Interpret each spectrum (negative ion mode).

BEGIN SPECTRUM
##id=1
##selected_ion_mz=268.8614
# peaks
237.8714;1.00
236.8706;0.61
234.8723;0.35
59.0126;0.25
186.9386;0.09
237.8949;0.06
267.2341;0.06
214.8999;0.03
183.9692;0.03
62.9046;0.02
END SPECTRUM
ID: Reads as inorganic or metal-containing ion. Confidence 0.80. The spectrum may be mixed. RT 15.6 min. CE 24.

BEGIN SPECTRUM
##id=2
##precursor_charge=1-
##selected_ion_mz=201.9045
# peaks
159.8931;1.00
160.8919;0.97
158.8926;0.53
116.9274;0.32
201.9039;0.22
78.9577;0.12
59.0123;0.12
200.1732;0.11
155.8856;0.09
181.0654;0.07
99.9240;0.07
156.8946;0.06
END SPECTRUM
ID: Reads as inorganic or metal-containing ion. Confidence 0.80. The spectrum may be mixed. RT 15.7 min. CE 24.

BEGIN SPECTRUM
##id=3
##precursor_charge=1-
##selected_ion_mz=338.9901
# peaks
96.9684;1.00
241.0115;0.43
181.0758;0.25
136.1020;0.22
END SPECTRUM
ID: Best ion formula, uncertain: C6H13O12P2-. Class: Organooxygen compounds. Confidence 0.89. RT 15.6 min. CE 24.
Assigned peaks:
m/z 96.9684 H2O4P-
m/z 241.0115 C6H10O8P- loss of H3PO4

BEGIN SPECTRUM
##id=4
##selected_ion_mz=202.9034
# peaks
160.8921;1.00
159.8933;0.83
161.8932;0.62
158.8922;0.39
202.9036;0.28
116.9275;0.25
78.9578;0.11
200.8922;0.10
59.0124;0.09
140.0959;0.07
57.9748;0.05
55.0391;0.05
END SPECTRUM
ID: Reads as inorganic or metal-containing ion. Confidence 0.80. RT 15.6 min. CE 24.

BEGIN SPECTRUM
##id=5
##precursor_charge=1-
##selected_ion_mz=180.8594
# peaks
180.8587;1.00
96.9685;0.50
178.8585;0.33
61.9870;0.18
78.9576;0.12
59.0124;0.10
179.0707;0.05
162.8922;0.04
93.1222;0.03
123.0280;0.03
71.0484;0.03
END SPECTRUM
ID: Reads as inorganic or metal-containing ion. Confidence 0.80. RT 15.6 min. CE 24.

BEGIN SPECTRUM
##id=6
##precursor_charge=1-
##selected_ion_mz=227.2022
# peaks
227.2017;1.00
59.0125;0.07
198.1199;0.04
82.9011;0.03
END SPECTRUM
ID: C14H27O2-; most likely C14H28O2 as [M-H]-. No structure assigned. This scan alone may not settle the call. Confidence 0.72. RT 15.6 min. CE 24.
Assigned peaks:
m/z 59.0125 C2H3O2- loss of C12H24
m/z 227.2017 C14H27O2- precursor
Chance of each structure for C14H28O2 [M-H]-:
Dodecyl acetate, CCCCCCCCCCCCOC(C)=O (26%)
2,4,6,8-tetramethyl-decanoic acid, CCC(C)CC(C)CC(C)CC(C)C(=O)O (5%)
not listed (69%)

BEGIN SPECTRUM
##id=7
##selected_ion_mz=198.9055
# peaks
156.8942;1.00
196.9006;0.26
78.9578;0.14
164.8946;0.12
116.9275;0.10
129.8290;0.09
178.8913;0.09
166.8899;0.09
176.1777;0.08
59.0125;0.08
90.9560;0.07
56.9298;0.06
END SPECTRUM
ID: Reads as inorganic or metal-containing ion. Confidence 0.80. The spectrum may be mixed. RT 15.6 min. CE 24.

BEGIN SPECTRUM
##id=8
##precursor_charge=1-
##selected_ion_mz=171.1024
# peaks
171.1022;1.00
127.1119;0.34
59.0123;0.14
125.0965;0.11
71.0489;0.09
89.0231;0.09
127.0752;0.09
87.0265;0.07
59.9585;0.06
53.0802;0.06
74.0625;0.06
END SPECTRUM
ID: Best ion formula, uncertain: C9H15O3-. This scan alone may not settle the call. Confidence 0.89. RT 15.7 min. CE 24.
Assigned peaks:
m/z 71.0489 C4H7O- loss of C5H8O2
m/z 89.0231 C3H5O3- loss of C6H10
m/z 125.0965 C8H13O- loss of CH2O2
m/z 127.0752 C7H11O2- loss of C2H4O
m/z 127.1119 C8H15O- loss of CO2
m/z 171.1022 C9H15O3- precursor

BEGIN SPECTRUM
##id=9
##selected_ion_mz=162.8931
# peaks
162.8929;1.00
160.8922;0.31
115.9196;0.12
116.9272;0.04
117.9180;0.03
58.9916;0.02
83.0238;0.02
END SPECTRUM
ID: Reads as inorganic or metal-containing ion. Confidence 0.80. RT 15.7 min. CE 24.

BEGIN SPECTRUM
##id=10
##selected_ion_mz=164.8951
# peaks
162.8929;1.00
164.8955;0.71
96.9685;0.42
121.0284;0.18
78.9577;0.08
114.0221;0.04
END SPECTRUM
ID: Reads as inorganic or metal-containing ion. Confidence 0.80. RT 15.7 min. CE 24.

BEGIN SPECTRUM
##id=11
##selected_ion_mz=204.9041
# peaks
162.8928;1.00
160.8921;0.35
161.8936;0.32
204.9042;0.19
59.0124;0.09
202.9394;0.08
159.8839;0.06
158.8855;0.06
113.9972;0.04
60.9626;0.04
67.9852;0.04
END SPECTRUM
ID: Reads as inorganic or metal-containing ion. Confidence 0.80. The spectrum may be mixed. RT 15.6 min. CE 24.

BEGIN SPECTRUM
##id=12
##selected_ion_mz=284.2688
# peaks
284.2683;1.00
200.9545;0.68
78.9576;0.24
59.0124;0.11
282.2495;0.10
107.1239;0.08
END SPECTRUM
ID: Best ion formula, uncertain: C18H35O2-. What was isolated is the M+1 isotope of that ion. RT 15.7 min. CE 24.

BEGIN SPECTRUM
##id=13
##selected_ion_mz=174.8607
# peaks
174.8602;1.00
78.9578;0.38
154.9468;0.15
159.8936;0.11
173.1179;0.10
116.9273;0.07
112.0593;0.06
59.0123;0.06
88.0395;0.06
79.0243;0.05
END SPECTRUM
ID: Reads as inorganic or metal-containing ion. Confidence 0.80. RT 15.6 min. CE 24.

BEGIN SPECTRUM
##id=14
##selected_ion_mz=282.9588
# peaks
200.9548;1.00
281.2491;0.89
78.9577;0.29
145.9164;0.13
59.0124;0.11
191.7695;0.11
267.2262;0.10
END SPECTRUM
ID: Reads as inorganic or metal-containing ion. This scan alone may not settle the call. Confidence 0.78. The spectrum may be mixed. RT 15.7 min. CE 24.

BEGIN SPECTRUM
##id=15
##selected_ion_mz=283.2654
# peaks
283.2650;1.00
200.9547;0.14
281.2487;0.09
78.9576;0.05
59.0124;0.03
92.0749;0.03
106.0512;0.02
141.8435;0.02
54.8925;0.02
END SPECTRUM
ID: C18H35O2-; most likely C18H36O2 as [M-H]-. No structure assigned. RT 15.6 min. CE 24.

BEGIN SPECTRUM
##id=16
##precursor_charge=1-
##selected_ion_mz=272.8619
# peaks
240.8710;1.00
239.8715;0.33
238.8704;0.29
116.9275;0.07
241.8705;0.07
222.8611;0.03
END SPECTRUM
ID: Reads as inorganic or metal-containing ion. Confidence 0.80. RT 15.6 min. CE 24.

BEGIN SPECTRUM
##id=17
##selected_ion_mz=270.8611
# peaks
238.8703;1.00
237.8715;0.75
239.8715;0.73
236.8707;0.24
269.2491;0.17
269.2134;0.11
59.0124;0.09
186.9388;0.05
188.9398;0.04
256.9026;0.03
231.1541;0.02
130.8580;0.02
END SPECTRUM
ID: Reads as inorganic or metal-containing ion. Confidence 0.80. RT 15.6 min. CE 24.

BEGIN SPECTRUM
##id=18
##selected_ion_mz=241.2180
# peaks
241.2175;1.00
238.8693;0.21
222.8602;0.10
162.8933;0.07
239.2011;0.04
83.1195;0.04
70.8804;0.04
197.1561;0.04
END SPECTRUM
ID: Reads as inorganic or metal-containing ion. Confidence 0.80. The spectrum may be mixed. RT 15.6 min. CE 24.

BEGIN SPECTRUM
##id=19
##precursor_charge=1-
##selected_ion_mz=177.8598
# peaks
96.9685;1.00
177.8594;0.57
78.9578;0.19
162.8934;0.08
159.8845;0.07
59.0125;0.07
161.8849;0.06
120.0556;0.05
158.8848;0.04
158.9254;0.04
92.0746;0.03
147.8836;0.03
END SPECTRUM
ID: Reads as inorganic or metal-containing ion. Confidence 0.80. RT 15.6 min. CE 24.

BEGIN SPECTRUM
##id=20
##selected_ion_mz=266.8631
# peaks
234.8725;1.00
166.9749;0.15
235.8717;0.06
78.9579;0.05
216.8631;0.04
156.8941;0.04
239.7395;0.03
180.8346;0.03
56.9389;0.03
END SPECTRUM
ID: Reads as inorganic or metal-containing ion. Confidence 0.80. RT 15.6 min. CE 24.

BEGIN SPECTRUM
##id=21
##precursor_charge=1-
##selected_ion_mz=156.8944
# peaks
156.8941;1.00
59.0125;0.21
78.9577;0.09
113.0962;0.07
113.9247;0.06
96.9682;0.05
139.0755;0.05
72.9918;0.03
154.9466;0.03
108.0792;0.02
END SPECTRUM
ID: Formula: undetermined. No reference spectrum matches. RT 15.6 min. CE 24.

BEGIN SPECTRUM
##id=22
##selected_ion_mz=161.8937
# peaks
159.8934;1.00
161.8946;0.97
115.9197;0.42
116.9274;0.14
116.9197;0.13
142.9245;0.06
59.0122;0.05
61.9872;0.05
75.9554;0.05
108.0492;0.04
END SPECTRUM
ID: Reads as inorganic or metal-containing ion. Confidence 0.80. RT 15.6 min. CE 24.

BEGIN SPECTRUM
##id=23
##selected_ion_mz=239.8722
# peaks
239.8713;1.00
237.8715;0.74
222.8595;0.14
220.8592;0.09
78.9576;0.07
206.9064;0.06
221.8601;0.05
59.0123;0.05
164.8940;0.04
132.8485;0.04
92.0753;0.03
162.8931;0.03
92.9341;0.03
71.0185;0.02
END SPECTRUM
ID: Reads as inorganic or metal-containing ion. Confidence 0.80. RT 15.6 min. CE 24.

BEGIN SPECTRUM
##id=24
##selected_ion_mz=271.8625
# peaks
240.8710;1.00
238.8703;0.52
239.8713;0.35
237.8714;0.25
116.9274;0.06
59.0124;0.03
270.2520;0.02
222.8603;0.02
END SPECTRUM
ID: Reads as inorganic or metal-containing ion. Confidence 0.80. RT 15.6 min. CE 24.

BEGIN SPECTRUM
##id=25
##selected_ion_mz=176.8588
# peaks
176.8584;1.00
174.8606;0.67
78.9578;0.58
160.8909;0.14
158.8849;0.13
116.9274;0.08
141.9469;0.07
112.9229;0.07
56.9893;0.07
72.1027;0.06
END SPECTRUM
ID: Reads as inorganic or metal-containing ion. Confidence 0.80. RT 15.6 min. CE 24.

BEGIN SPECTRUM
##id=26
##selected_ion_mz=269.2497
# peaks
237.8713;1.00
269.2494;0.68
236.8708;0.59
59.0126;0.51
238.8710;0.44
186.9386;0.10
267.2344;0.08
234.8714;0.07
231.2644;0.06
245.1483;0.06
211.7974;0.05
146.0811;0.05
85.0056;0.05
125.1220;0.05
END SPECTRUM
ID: Best ion formula, uncertain: C17H33O2-. Much of the strong signal is not assigned to this ion. The spectrum may be mixed. RT 15.7 min. CE 24.

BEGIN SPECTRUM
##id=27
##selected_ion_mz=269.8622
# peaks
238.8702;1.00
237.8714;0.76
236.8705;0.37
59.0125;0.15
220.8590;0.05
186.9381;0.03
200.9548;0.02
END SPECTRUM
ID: Reads as inorganic or metal-containing ion. Confidence 0.80. The spectrum may be mixed. RT 15.6 min. CE 24.

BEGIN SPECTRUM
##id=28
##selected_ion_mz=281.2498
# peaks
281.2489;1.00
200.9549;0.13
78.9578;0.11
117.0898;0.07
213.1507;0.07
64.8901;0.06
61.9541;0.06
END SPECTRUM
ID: Ion formula C18H33O2-; adduct and structure open. This scan alone may not settle the call. RT 15.7 min. CE 24.

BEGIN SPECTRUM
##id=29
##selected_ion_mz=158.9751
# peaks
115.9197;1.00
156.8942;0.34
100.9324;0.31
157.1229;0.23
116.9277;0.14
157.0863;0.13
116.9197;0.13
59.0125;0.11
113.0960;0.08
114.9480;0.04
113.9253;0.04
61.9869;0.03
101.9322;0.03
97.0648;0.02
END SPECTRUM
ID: Reads as inorganic or metal-containing ion. Confidence 0.80. The spectrum may be mixed. RT 15.7 min. CE 24.

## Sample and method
Organism: Homo sapiens
MS platform: Thermo Q Exactive Orbitrap
Sample: strain: mobilized peripheral blood CD34+ cells; material: cultured cells; chromatography: Reversed phase; ACQUITY UPLC HSS T3 (150 x 2.1mm,1.8um); group: mPB-CD34+
Study: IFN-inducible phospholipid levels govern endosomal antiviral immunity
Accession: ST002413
